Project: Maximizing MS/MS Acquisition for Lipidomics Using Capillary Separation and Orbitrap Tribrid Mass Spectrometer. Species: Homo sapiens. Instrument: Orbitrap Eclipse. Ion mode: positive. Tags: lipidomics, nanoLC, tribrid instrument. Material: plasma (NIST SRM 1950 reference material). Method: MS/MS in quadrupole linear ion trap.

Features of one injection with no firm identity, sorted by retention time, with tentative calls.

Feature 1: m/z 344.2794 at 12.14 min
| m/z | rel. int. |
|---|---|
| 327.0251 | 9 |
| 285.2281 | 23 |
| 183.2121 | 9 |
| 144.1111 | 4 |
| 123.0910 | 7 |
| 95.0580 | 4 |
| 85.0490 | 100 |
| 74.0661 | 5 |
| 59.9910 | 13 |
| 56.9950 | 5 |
Ion formula probably C19H38NO4+. This scan alone may not settle the call.

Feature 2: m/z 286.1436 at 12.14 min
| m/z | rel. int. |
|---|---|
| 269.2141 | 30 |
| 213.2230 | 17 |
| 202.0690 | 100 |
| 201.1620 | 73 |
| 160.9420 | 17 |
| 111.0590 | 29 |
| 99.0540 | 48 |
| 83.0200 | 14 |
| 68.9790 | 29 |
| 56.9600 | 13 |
Ion formula probably C17H20NO3+. Much of the strong signal is not assigned to this ion.

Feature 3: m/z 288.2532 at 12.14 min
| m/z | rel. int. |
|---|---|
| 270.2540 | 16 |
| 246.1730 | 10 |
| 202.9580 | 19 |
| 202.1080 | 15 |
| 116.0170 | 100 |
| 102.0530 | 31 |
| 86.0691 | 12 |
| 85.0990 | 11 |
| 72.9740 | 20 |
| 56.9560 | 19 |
Ion formula probably C16H34NO3+.

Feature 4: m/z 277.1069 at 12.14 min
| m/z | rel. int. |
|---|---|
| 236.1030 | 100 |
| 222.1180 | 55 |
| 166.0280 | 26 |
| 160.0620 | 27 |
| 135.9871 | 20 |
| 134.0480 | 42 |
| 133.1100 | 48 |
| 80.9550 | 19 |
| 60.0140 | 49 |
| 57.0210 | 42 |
Ion formula probably C15H17O5+. This scan alone may not settle the call. Much of the strong signal is not assigned to this ion.

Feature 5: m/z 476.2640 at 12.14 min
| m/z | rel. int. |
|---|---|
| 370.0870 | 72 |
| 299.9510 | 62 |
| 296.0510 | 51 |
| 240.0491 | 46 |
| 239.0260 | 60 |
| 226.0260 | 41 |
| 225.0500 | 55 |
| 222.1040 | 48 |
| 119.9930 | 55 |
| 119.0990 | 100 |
Reads as siloxane background ion. This scan alone may not settle the call.

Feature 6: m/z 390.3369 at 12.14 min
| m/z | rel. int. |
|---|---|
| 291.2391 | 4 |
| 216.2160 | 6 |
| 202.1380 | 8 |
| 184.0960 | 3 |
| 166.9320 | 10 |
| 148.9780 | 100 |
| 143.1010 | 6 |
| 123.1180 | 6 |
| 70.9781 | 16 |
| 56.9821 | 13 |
Ion formula probably C25H44NO2+. This scan alone may not settle the call. Much of the strong signal is not assigned to this ion.

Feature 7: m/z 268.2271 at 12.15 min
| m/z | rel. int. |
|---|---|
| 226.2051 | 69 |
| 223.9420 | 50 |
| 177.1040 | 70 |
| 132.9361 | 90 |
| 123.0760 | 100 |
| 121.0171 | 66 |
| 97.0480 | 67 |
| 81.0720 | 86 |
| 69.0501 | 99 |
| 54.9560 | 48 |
Ion formula probably C16H30NO2+.

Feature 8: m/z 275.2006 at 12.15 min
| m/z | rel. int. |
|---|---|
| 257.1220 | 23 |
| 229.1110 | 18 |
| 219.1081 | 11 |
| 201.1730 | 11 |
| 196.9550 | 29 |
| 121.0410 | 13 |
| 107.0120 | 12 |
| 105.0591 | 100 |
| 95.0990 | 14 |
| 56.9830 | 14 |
Ion formula probably C18H27O2+.

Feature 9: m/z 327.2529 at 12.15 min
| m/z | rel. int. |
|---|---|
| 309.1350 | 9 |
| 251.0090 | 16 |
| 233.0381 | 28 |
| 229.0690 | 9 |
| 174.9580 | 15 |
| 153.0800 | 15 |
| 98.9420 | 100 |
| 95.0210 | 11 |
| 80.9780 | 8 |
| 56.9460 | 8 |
Ion formula probably C19H35O4+. This ion alone may not settle the call.

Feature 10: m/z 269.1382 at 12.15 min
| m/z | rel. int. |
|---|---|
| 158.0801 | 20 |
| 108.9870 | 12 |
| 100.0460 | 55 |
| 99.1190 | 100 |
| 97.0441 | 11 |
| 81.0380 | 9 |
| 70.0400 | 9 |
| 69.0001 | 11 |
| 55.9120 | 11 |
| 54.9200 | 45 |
Unknown.

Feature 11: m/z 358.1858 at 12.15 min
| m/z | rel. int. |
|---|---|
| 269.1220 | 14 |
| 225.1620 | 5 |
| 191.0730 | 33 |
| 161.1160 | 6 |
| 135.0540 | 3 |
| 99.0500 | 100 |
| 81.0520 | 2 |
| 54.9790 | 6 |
The ion is C17H28NO7+. This scan alone may not settle the call. Much of the strong signal is not assigned to this ion.

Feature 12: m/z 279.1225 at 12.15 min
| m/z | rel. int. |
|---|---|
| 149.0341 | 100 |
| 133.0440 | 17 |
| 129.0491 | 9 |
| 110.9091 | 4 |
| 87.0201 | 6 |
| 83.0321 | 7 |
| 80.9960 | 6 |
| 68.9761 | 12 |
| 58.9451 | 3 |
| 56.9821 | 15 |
The ion is C15H19O5+. This scan alone may not settle the call. Much of the strong signal is not assigned to this ion.

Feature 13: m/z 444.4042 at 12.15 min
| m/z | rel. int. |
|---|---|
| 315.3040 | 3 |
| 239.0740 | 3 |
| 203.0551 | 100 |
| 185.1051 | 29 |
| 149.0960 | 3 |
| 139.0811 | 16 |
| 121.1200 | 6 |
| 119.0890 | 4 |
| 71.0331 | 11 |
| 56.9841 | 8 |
The ion is C26H54NO4+. This scan alone may not settle the call. Much of the strong signal is not assigned to this ion.

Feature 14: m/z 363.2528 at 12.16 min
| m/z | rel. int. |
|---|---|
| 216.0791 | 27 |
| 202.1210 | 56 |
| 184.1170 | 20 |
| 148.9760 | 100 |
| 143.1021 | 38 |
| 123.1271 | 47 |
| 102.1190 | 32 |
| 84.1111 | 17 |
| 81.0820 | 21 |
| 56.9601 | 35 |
Ion formula probably C22H35O4+. This scan alone may not settle the call. Much of the strong signal is not assigned to this ion.

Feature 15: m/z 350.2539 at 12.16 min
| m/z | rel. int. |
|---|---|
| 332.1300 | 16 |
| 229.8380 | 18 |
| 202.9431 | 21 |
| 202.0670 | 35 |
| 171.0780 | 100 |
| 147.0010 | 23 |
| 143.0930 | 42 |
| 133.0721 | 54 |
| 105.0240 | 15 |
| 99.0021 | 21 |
Not annotated.
